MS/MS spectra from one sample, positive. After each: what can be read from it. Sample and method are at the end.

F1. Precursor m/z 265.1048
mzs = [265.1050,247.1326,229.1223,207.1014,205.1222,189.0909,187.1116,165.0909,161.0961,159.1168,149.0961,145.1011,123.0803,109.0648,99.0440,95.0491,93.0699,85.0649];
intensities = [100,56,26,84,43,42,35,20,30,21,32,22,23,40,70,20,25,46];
Fragment formulas: 207.1014 C12H15O3+, 189.0909 C12H13O2+, 99.0440 C5H7O2+, 85.0649 C5H9O+. Likely formula C12H18O5 ([M+Na]+, ion C12H18NaO5+). Estimated probability 0.80. Elutes at 4.9 min.

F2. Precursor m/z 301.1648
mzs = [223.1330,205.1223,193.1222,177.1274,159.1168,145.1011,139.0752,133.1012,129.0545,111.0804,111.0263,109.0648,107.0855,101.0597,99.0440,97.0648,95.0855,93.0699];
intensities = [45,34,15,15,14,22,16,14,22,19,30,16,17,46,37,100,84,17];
Likely formula C15H24O6 ([M+H]+, ion C15H25O6+). Estimated probability 0.86. Elutes at 4.9 min.

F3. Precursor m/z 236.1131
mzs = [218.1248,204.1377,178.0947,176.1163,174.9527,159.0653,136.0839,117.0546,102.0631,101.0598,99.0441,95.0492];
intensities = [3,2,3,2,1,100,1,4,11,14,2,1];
Fragment formulas: 159.0653 C7H11O4+, 101.0598 C5H9O2+. Likely triacetin, CC(=O)OCC(COC(C)=O)OC(C)=O (C9H14O6, [M+NH4]+). Estimated probability 0.73. Elutes at 5.0 min.
Structure candidates for C9H14O6 [M+NH4]+, most likely first: triacetin, CC(=O)OCC(COC(C)=O)OC(C)=O: 0.73; 1,1-diacetyloxypropan-2-yl acetate, CC(=O)OC(C)C(OC(C)=O)OC(C)=O: 0.06; not listed: 0.21

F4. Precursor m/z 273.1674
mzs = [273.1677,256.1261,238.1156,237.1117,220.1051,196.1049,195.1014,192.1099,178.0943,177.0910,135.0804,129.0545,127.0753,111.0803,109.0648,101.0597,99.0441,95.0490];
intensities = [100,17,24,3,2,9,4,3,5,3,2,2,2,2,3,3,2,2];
The ion is C12H26NaO5+. Another ion of the same compound would help confirm this. Elutes at 5.1 min.

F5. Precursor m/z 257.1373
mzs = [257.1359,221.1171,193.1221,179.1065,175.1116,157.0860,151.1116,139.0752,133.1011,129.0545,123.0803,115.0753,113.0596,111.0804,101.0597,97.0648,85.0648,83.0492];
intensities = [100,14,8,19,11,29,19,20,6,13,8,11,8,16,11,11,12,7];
Low-mass fragments fit 157.0860 C8H13O3+, 151.1116 C10H15O+, 129.0545 C6H9O3+, 115.0753 C6H11O2+, 111.0804 C7H11O+, 101.0597 C5H9O2+, 97.0648 C6H9O+, 85.0648 C5H9O+. Tentative formulas, best first: C11H22NaO5+ 0.13. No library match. Elutes at 5.1 min.

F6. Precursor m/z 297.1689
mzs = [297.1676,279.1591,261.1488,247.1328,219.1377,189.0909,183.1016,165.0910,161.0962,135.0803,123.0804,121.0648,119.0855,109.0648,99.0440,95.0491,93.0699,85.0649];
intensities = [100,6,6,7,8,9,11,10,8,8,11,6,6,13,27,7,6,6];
Mass differences fit H2O to 279.1591. Tentative formulas, best first: C16H25O5+ 0.81. Under C16H25O5+: main product ions: 183.1016 C10H15O3+, 165.0910 C10H13O2+, 109.0648 C7H9O+, 99.0440 C5H7O2+. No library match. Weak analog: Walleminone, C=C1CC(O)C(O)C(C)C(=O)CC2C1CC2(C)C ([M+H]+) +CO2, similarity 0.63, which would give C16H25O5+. Elutes at 5.2 min.

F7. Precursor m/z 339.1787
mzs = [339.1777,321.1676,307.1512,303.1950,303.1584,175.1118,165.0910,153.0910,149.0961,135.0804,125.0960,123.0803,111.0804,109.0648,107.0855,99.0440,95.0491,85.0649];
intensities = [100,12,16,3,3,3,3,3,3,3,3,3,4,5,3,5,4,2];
Mass differences fit H2O to 321.1676, CH4O to 307.1512, 2 H2O to 303.1584. Ion formula probably C16H28NaO6+. Estimated probability 0.74. Elutes at 5.2 min.

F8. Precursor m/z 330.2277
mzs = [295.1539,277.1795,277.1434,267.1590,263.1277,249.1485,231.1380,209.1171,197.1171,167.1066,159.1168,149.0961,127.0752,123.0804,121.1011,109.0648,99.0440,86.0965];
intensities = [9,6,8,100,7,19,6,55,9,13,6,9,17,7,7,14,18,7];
Likely formula C17H28O5 ([M+NH4]+, ion C17H32NO5+). Estimated probability 0.82. Elutes at 5.3 min.
Structure candidates for C17H28O5 [M+NH4]+, most likely first: Arteether, CCOC1OC2OC3(C)CCC4C(C)CCC(C1C)C24OO3: 0.22; not listed: 0.78

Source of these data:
Source given for the study: environmental samples
Mass spectrometer: Q Exactive
Preparation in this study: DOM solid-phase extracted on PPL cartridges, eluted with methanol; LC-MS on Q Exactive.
Extract: PPL solid-phase extraction, methanol
Material: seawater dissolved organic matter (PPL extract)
Setting: water depth 900 m
Project: DOM - Patagonia Fjord
MassIVE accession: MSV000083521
